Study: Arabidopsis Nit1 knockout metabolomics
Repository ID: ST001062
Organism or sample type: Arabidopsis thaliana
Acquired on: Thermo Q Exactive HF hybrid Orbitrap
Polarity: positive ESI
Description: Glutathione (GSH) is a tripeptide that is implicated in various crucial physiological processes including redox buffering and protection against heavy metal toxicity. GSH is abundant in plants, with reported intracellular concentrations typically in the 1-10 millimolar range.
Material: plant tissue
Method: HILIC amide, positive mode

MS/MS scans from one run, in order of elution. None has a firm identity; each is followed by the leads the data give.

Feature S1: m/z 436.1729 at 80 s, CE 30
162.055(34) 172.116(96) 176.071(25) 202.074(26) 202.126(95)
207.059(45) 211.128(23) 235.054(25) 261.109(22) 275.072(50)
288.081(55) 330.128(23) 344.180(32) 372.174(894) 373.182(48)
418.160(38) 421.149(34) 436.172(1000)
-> Tentative formulas, best first: C21H30N3O3S2+, score 0.45. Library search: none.

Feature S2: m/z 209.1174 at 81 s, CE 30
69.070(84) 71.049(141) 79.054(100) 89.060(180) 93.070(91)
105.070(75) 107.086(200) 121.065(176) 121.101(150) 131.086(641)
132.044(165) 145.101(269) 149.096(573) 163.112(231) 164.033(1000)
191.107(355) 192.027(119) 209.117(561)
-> Ion formula C12H17O3+; adduct and structure open. Confidence 1.00.
Peaks:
  69.070 C5H9+
  71.049 C4H7O+
  79.054 C6H7+
  93.070 C7H9+
  105.070 C8H9+
  107.086 C8H11+
  121.065 C8H9O+ loss of C4H8O2
  121.101 C9H13+ loss of C3H4O3
  131.086 C10H11+ loss of C2H6O3
  145.101 C11H13+ loss of CH2O2 + H2O
  149.096 C10H13O+ loss of C2H4O2
  163.112 C11H15O+ loss of CH2O2
  191.107 C12H15O2+ loss of H2O
  209.117 precursor

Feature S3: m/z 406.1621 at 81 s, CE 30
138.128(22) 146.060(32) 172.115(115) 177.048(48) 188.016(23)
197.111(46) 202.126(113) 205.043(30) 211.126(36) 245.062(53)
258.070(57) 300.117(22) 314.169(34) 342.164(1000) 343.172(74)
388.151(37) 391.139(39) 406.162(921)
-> Likely formula C20H27N3O2S2 ([M+H]+, ion C20H28N3O2S2+). Confidence 0.90.
Peaks:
  172.115 C9H18NS+
  177.048 C9H9N2S+
  197.111 C10H17N2S+
  202.126 C10H20NOS+
  258.070 C13H12N3OS+
  342.164 C19H24N3OS+ loss of CH4OS
  406.162 precursor

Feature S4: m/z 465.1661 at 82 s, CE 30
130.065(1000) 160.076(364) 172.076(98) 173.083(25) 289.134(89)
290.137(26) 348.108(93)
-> Ion formula probably C25H25N2O7+. Confidence 0.66.
Peaks:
  130.065 C9H8N+
  160.076 C10H10NO+
  172.076 C11H10NO+
  289.134 C19H17N2O+
  348.108 C17H18NO7+

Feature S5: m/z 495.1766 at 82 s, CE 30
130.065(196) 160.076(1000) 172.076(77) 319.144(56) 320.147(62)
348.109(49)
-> Ion formula probably C26H27N2O8+. Confidence 0.51.
Peaks:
  130.065 C9H8N+
  160.076 C10H10NO+
  172.076 C11H10NO+
  319.144 C20H19N2O2+
  348.109 C17H18NO7+

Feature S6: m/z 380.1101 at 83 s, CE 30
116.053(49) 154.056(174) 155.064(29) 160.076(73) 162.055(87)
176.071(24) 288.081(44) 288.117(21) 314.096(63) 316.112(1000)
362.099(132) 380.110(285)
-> Likely formula C17H21N3O3S2 ([M+H]+, ion C17H22N3O3S2+). Confidence 0.83.
Peaks:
  116.053 C5H10NS+
  154.056 C7H10N2S+•
  160.076 C10H10NO+
  162.055 C9H8NO2+
  288.081 C14H14N3O2S+ loss of C3H8OS
  314.096 C16H16N3O2S+ loss of CH6OS
  316.112 C16H18N3O2S+ loss of CH4OS
  362.099 C17H20N3O2S2+ loss of H2O
  380.110 precursor

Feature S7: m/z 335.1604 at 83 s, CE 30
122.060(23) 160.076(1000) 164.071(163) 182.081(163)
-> Ion formula probably C17H23N2O5+. Confidence 0.84. The spectrum may be mixed.
Peaks:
  160.076 C10H10NO+
  164.071 C9H10NO2+
  182.081 C9H12NO3+

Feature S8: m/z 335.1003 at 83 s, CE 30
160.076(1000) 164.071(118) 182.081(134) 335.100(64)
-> Tentative formulas, best first: C12H20N2O7P+, score 0.33. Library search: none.
